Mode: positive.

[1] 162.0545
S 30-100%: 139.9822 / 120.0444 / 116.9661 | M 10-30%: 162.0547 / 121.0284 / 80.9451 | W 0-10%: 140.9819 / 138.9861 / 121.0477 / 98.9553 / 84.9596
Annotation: The ion is C9H8NO2+. Possibly formed in the source. Much of the strong signal is not assigned to this ion. Retention time: 1.2 min.

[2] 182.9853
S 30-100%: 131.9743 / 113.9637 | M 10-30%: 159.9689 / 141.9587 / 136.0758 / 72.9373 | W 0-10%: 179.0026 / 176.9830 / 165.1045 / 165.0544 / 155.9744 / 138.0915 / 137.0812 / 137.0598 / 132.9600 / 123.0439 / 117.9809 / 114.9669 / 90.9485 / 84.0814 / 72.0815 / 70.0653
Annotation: Reads as iron adduct ion (FeC5H7N2O2+). Retention time: 1.3 min.

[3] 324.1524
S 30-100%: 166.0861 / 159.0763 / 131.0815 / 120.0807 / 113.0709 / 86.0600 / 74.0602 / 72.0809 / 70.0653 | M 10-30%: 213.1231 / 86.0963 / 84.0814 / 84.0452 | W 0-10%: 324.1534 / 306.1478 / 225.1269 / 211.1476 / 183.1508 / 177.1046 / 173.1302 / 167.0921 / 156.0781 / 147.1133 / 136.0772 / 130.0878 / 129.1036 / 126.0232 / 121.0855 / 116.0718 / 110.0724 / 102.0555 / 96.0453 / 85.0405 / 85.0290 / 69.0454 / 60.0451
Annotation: Tentatively Gly-Thr-Phe, CC(O)C(NC(=O)CN)C(=O)NC(Cc1ccccc1)C(=O)O or a related isomer (C15H21N3O5, [M+H]+). Class: Carboxylic acids and derivatives. Retention time: 1.3 min.
Ranked candidates for C15H21N3O5 [M+H]+: Gly-Thr-Phe, CC(O)C(NC(=O)CN)C(=O)NC(Cc1ccccc1)C(=O)O 0.63; Thr-Gly-Phe, CC(O)C(N)C(=O)NCC(=O)NC(Cc1ccccc1)C(=O)O 0.05; none of these 0.32
Fragment ions: 60.0451 = C2H6NO+; 69.0454 = C3H5N2+; 70.0653 = C4H8N+; 72.0809 = C4H10N+; 74.0602 = C3H8NO+; 84.0452 = C4H6NO+; 84.0814 = C5H10N+; 85.0290 = C4H5O2+; 85.0405 = C3H5N2O+; 86.0600 = C4H8NO+; 86.0963 = C5H12N+; 96.0453 = C5H6NO+; 102.0555 = C4H8NO2+; 113.0709 = C5H9N2O+; 116.0718 = C5H10NO2+; 120.0807 = C8H10N+; 131.0815 = C5H11N2O2+; 159.0763 = C6H11N2O3+; 166.0861 = C9H12NO2+; 213.1231 = C10H17N2O3+; 324.1534 = precursor

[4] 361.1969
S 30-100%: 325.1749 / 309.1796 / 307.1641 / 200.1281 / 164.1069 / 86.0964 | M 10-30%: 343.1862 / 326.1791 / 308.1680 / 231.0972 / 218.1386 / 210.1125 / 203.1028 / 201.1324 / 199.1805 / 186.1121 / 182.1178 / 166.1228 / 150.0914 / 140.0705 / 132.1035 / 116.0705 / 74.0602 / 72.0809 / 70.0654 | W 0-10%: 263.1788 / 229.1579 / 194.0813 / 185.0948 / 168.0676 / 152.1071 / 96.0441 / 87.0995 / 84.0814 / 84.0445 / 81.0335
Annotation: Ion C16H29N2O7+, likely [M+H]+ of C16H28N2O7; structure open. Retention time: 1.3 min.
Fragment ions: 70.0654 = C4H8N+; 72.0809 = C4H10N+; 74.0602 = C3H8NO+; 81.0335 = C5H5O+; 84.0445 = C4H6NO+; 84.0814 = C5H10N+; 86.0964 = C5H12N+; 96.0441 = C5H6NO+; 116.0705 = C5H10NO2+; 140.0705 = C7H10NO2+; 150.0914 = C9H12NO+; 152.1071 = C9H14NO+; 164.1069 = C10H14NO+; 166.1228 = C10H16NO+; 182.1178 = C10H16NO2+; 185.0948 = C13H13O+; 186.1121 = C9H16NO3+; 194.0813 = C10H12NO3+; 199.1805 = C11H23N2O+; 200.1281 = C10H18NO3+; 203.1028 = C8H15N2O4+; 210.1125 = C11H16NO3+; 218.1386 = C10H20NO4+; 231.0972 = C9H15N2O5+; 307.1641 = C16H23N2O4+ (loss of 3 H2O); 325.1749 = C16H25N2O5+ (loss of 2 H2O); 343.1862 = C16H27N2O6+ (loss of H2O)

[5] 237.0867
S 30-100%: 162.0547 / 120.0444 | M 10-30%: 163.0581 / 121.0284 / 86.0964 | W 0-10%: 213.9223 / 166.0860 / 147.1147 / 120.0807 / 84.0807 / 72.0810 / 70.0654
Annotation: [M+H]+ of C11H12N2O4, probably 2-[(4-acetamidobenzoyl)amino]acetic acid, CC(=O)Nc1ccc(C(=O)NCC(=O)O)cc1. Class: Benzene and substituted derivatives. Retention time: 1.3 min.
Ranked candidates for C11H12N2O4 [M+H]+: 2-[(4-acetamidobenzoyl)amino]acetic acid, CC(=O)Nc1ccc(C(=O)NCC(=O)O)cc1 0.73; none of these 0.27
Fragment ions: 84.0807 = C5H10N+; 120.0444 = C7H6NO+; 120.0807 = C8H10N+; 121.0284 = C7H5O2+; 162.0547 = C9H8NO2+ (piece *C(=O)c1ccc(NC(C)=O)cc1); 166.0860 = C9H12NO2+ (loss of C2HNO2)

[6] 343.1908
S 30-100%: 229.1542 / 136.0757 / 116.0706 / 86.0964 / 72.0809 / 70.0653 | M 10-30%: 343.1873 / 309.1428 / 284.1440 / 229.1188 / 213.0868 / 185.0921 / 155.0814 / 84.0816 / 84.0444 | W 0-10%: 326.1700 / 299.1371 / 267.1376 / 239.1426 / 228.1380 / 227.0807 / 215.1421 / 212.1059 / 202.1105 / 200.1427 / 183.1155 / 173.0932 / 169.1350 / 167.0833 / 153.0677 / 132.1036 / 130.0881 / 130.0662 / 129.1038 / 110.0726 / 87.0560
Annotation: Small ions: 130.0662 C9H8N+, 116.0706 C5H10NO2+, 87.0560 C3H7N2O+, 86.0964 C5H12N+, 84.0816 C5H10N+, 84.0444 C4H6NO+, 72.0809 C4H10N+, 70.0653 C4H8N+. Retention time: 1.3 min.

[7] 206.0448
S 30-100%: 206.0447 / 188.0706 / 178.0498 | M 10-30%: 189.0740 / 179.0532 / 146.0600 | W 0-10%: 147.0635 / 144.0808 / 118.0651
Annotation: [M+H]+ of C10H7NO4, probably xanthurenic acid, O=C(O)c1cc(O)c2cccc(O)c2n1. Class: Quinolines and derivatives. Retention time: 1.3 min.
Ranked candidates for C10H7NO4 [M+H]+: xanthurenic acid, O=C(O)c1cc(O)c2cccc(O)c2n1 0.75; none of these 0.25
Fragment ions: 178.0498 = C9H8NO3+ (loss of CO); 206.0447 = precursor

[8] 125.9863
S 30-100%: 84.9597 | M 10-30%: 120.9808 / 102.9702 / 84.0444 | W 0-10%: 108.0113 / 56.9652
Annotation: Reads as calcium adduct ion (CaC3H4NO2+). Retention time: 1.3 min.

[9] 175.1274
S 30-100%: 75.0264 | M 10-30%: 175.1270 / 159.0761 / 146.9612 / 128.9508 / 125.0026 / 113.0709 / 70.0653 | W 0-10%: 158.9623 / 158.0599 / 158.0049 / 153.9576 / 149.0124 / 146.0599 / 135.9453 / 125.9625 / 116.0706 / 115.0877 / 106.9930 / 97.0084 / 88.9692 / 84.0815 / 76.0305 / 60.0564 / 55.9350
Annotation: Best ion formula, uncertain: C8H19N2S+. Retention time: 1.3 min.
Fragment ions: 70.0653 = C4H8N+; 75.0264 = C3H7S+; 175.1270 = precursor

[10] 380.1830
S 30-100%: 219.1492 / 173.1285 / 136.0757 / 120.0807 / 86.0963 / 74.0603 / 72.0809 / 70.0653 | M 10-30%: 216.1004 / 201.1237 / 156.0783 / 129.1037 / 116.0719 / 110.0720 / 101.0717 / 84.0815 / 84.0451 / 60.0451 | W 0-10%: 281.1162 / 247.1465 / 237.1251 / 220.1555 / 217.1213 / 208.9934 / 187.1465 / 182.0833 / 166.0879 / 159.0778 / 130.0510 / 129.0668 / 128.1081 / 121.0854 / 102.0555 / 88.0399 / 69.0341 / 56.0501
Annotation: [M+H]+ of C18H25N3O6; probably Val-Phe-Asp, CC(C)C(N)C(=O)NC(Cc1ccccc1)C(=O)NC(CC(=O)O)C(=O)O or a near isomer. Class: Polypeptides. Retention time: 1.3 min.
Ranked candidates for C18H25N3O6 [M+H]+: Val-Phe-Asp, CC(C)C(N)C(=O)NC(Cc1ccccc1)C(=O)NC(CC(=O)O)C(=O)O 0.70; none of these 0.30
Fragment ions: 56.0501 = C3H6N+; 60.0451 = C2H6NO+; 70.0653 = C4H8N+; 72.0809 = C4H10N+; 74.0603 = C3H8NO+; 84.0451 = C4H6NO+; 84.0815 = C5H10N+; 86.0963 = C5H12N+; 101.0717 = C4H9N2O+; 102.0555 = C4H8NO2+; 110.0720 = C5H8N3+; 120.0807 = C8H10N+; 128.1081 = C7H14NO+; 129.0668 = C5H9N2O2+; 136.0757 = C8H10NO+; 173.1285 = C8H17N2O2+; 187.1465 = C14H19+; 201.1237 = C9H17N2O3+; 216.1004 = C13H14NO2+; 217.1213 = C14H17O2+; 219.1492 = C13H19N2O+

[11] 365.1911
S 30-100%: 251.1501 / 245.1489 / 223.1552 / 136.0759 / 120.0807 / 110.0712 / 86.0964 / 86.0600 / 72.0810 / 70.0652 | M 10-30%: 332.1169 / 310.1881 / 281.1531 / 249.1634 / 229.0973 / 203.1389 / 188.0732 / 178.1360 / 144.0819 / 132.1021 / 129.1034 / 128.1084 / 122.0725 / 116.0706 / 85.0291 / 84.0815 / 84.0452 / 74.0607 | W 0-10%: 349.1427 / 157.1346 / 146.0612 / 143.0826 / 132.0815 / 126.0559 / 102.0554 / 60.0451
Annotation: Ion C15H29N2O8+, likely [M+H]+ of C15H28N2O8; structure open. Class: Carboxylic acids and derivatives. This scan alone may not settle the call. Retention time: 1.3 min.
Fragment ions: 60.0451 = C2H6NO+; 70.0652 = C4H8N+; 72.0810 = C4H10N+; 74.0607 = C3H8NO+; 84.0452 = C4H6NO+; 84.0815 = C5H10N+; 85.0291 = C4H5O2+; 86.0600 = C4H8NO+; 86.0964 = C5H12N+; 102.0554 = C4H8NO2+; 116.0706 = C5H10NO2+; 120.0807 = C8H10N+; 126.0559 = C6H8NO2+; 129.1034 = C6H13N2O+; 132.0815 = C9H10N+; 132.1021 = C6H14NO2+; 136.0759 = C8H10NO+; 143.0826 = C6H11N2O2+; 144.0819 = C10H10N+; 146.0612 = C9H8NO+; 157.1346 = C8H17N2O+; 203.1389 = C9H19N2O3+; 223.1552 = C10H23O5+; 245.1489 = C11H21N2O4+; 251.1501 = C11H23O6+; 310.1881 = C13H28NO7+ (loss of C2HNO)

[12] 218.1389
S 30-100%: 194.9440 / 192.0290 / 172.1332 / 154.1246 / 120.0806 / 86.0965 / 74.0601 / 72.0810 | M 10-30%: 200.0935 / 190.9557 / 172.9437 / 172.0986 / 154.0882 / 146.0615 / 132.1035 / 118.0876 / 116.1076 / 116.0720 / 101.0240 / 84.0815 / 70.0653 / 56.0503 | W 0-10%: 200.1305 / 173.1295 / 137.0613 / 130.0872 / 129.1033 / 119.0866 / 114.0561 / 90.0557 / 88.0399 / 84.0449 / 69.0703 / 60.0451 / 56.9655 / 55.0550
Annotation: The ion is C10H20NO4+. Class: Carboxylic acids and derivatives. This scan alone may not settle the call. Retention time: 1.3 min.
Fragment ions: 55.0550 = C4H7+; 56.0503 = C3H6N+; 60.0451 = C2H6NO+; 69.0703 = C5H9+; 70.0653 = C4H8N+; 72.0810 = C4H10N+; 74.0601 = C3H8NO+; 84.0449 = C4H6NO+; 84.0815 = C5H10N+; 86.0965 = C5H12N+; 88.0399 = C3H6NO2+; 90.0557 = C3H8NO2+; 101.0240 = C4H5O3+; 114.0561 = C5H8NO2+; 116.1076 = C6H14NO+; 119.0866 = C9H11+ (loss of CH9NO4); 120.0806 = C8H10N+ (loss of C2H10O4); 130.0872 = C6H12NO2+ (loss of C4H8O2); 172.1332 = C9H18NO2+ (loss of CH2O2)

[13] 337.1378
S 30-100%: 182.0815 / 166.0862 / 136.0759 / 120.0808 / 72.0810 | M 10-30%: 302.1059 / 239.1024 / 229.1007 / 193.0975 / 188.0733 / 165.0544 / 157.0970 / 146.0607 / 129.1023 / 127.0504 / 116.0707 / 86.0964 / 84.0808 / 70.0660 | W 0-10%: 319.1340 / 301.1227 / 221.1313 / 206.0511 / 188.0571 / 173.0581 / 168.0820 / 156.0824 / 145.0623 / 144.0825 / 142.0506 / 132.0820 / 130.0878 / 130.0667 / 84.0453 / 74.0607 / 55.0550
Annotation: Ion C16H21N2O6+, likely [M+H]+ of C16H20N2O6; structure open. Class: Carboxylic acids and derivatives. This scan alone may not settle the call. Retention time: 1.3 min.
Fragment ions: 55.0550 = C4H7+; 70.0660 = C4H8N+; 72.0810 = C4H10N+; 74.0607 = C3H8NO+; 84.0453 = C4H6NO+; 84.0808 = C5H10N+; 86.0964 = C5H12N+; 116.0707 = C5H10NO2+; 120.0808 = C8H10N+; 127.0504 = C5H7N2O2+; 129.1023 = C6H13N2O+; 132.0820 = C9H10N+; 136.0759 = C8H10NO+; 146.0607 = C9H8NO+; 157.0970 = C7H13N2O2+; 165.0544 = C9H9O3+; 166.0862 = C9H12NO2+; 173.0581 = C11H9O2+; 182.0815 = C9H12NO3+; 193.0975 = C10H13N2O2+; 239.1024 = C11H15N2O4+ (loss of C5H6O2)

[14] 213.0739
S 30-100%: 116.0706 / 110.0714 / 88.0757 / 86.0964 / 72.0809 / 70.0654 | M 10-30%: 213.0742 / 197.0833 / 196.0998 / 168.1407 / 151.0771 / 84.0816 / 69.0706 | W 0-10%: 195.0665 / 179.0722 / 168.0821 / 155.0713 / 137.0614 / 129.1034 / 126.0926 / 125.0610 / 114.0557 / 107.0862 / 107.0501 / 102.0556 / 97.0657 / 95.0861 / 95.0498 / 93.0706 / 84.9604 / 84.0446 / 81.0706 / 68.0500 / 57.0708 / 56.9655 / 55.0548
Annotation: Small ions: 97.0657 C6H9O+, 81.0706 C6H9+, 70.0654 C4H8N+, 69.0706 C5H9+, 55.0548 C4H7+. Retention time: 1.3 min.

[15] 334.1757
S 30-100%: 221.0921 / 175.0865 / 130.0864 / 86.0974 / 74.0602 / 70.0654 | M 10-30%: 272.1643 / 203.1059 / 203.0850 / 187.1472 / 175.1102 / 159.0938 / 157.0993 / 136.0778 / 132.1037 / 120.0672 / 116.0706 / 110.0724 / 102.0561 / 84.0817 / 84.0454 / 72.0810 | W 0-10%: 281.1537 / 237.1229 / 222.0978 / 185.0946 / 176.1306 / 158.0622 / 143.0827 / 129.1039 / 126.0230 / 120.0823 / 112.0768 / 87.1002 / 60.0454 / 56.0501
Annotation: Ion C17H24N3O4+, likely [M+H]+ of C17H23N3O4; structure open. This scan alone may not settle the call. Retention time: 1.3 min.
Ranked candidates for C17H23N3O4 [M+H]+: CC(C)CC(NC(=O)C(N)CC1C(=O)Nc2ccccc21)C(=O)O 0.10; CC(C)CC(N)C(=O)NC(CC1C(=O)Nc2ccccc21)C(=O)O (in silico) 0.05; none of these 0.85
Fragment ions: 56.0501 = C3H6N+; 60.0454 = C2H6NO+; 70.0654 = C4H8N+; 72.0810 = C4H10N+; 74.0602 = C3H8NO+; 84.0454 = C4H6NO+; 84.0817 = C5H10N+; 86.0974 = C5H12N+; 102.0561 = C4H8NO2+; 112.0768 = C6H10NO+; 116.0706 = C5H10NO2+; 130.0864 = C6H12NO2+; 143.0827 = C6H11N2O2+; 175.0865 = C10H11N2O+; 187.1472 = C14H19+; 203.0850 = C16H11+; 203.1059 = C13H15O2+; 221.0921 = C11H13N2O3+

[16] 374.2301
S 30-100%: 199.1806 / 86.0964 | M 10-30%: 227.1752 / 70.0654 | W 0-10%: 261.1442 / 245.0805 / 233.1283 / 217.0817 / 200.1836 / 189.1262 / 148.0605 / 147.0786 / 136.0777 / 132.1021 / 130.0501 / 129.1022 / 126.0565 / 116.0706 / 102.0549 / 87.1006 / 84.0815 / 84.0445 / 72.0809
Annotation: Tentatively Ile-Ile-Glu, CCC(C)C(N)C(=O)NC(C(=O)NC(CCC(=O)O)C(=O)O)C(C)CC or a related isomer (C17H31N3O6, [M+H]+). Retention time: 1.3 min.
Ranked candidates for C17H31N3O6 [M+H]+: Ile-Ile-Glu, CCC(C)C(N)C(=O)NC(C(=O)NC(CCC(=O)O)C(=O)O)C(C)CC 0.16; Leu-Leu-Glu, CC(C)CC(N)C(=O)NC(CC(C)C)C(=O)NC(CCC(=O)O)C(=O)O 0.10; Ile-Leu-Glu, CCC(C)C(N)C(=O)NC(CC(C)C)C(=O)NC(CCC(=O)O)C(=O)O 0.07; Leu-Ile-Glu, CCC(C)C(NC(=O)C(N)CC(C)C)C(=O)NC(CCC(=O)O)C(=O)O 0.05; none of these 0.62
Fragment ions: 70.0654 = C4H8N+; 72.0809 = C4H10N+; 84.0445 = C4H6NO+; 86.0964 = C5H12N+; 102.0549 = C4H8NO2+; 116.0706 = C5H10NO2+; 130.0501 = C5H8NO3+; 148.0605 = C5H10NO4+; 199.1806 = C11H23N2O+; 217.0817 = C8H13N2O5+; 227.1752 = C12H23N2O2+; 261.1442 = C11H21N2O5+

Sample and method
Species: Mus musculus
Mass spectrometer: Q-Exactive
Preparation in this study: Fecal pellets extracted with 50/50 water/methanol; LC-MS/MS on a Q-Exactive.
Treatment: room air control
Genotype: LDLR knockout
Setting: On counter
Dose: 4 weeks
Time: collection 6
Extract: 50/50 water/methanol
Medium: high-fat diet
Cage: 12
Latitude and longitude as deposited: 32.84 N, 117.26 W
Material: feces
Project: Mouse Fecal Metabolites
